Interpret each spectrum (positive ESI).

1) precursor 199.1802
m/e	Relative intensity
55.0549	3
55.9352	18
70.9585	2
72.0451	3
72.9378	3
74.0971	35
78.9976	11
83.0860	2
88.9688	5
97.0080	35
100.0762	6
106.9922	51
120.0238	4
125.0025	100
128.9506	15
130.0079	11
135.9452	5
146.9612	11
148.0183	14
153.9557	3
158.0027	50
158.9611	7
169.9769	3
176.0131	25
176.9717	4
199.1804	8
Tentative composition C11H23N2O+. This scan alone may not settle the call. Much of the strong signal is not assigned to this ion. Observed at 485 s.

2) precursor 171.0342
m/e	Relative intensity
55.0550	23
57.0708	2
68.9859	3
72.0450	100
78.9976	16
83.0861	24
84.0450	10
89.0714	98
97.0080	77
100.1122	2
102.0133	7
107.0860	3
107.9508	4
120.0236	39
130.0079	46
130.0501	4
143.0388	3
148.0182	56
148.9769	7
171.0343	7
Unknown. Observed at 485 s.

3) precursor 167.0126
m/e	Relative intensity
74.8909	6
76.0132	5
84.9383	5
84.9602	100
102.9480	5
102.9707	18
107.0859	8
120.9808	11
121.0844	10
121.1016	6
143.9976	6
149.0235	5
Reads as inorganic or metal-containing ion. Confidence 0.80. Observed at 486 s.

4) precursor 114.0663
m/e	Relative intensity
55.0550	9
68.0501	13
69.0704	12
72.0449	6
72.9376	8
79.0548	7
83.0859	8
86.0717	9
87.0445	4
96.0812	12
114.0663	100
The ion is C4H8N3O+. Observed at 487 s.

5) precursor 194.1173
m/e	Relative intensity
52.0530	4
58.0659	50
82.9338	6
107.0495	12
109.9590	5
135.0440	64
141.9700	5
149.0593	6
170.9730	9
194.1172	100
[M]+ of C11H16NO2; best candidate, uncertain: (4-carboxyphenyl)methyl-trimethylazanium, C[N+](C)(C)Cc1ccc(C(=O)O)cc1. Confidence 0.56. Observed at 488 s.
Candidates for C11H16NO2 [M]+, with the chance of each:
(4-carboxyphenyl)methyl-trimethylazanium, C[N+](C)(C)Cc1ccc(C(=O)O)cc1 (0.56)
(3-carboxyphenyl)methyl-trimethylazanium, C[N+](C)(C)Cc1cccc(C(=O)O)c1 (0.06)
not listed (0.38)
Peak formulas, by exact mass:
58.0659: C3H8N+ (loss of C8H8O2)
107.0495: C7H7O+ (loss of C4H9NO)
135.0440: C8H7O2+ (loss of C3H9N)
149.0593: C9H9O2+ (loss of C2H7N)
194.1172: precursor

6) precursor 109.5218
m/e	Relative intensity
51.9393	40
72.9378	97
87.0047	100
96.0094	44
Reads as inorganic or metal-containing ion. This scan alone may not settle the call. Confidence 0.63. Observed at 488 s.

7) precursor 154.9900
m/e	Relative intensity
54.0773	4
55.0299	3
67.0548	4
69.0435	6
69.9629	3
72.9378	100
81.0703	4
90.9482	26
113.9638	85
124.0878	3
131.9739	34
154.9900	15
Reads as inorganic or metal-containing ion. Confidence 0.80. Observed at 488 s.

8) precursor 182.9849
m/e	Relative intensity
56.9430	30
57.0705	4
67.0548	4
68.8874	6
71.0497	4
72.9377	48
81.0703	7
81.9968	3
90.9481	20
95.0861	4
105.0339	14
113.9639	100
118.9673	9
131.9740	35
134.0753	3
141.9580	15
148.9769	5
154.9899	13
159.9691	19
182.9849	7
Reads as inorganic or metal-containing ion. Confidence 0.80. Observed at 489 s.

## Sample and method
Species: Mus musculus
Mass spectrometer: Q Exactive
Preparation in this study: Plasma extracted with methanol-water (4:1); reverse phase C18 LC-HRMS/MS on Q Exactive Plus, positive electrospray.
Health: healthy
Strain: C57Bl/6j
Material: blood plasma
Extract: methanol-water (4:1)
Method: C18 positive, Q Exactive Plus
Treatment: antibiotics
Study: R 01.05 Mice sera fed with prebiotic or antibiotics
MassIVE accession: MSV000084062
